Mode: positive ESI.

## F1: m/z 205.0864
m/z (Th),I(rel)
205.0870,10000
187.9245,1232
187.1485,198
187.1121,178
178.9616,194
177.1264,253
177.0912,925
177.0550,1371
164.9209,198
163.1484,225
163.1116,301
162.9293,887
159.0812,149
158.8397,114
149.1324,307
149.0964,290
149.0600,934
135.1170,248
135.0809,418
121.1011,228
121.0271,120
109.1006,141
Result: Ion formula probably C12H13O3+. Retention time: 624 s.

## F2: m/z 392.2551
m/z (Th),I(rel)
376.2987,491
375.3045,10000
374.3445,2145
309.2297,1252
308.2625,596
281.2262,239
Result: The ion is C21H34N3O4+. A better scan would help confirm this. Much of the strong signal is not assigned to this ion. Retention time: 628 s.

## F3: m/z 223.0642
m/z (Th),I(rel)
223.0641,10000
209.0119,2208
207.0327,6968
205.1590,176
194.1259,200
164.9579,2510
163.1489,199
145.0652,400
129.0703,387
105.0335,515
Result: Reads as siloxane background ion. Confidence 0.95. Retention time: 617 s.

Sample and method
Organism: Homo sapiens
Mass spectrometer: LTQ Orbitrap Velos
Preparation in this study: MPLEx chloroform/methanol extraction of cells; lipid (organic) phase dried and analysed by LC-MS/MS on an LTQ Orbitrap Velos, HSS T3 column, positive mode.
Sample: time: 24 h; material: primary lung fibroblasts; method: lipidomics LC-MS/MS, positive mode, HSS T3, LTQ Orbitrap Velos; treatment: icMERS-CoV infection
Data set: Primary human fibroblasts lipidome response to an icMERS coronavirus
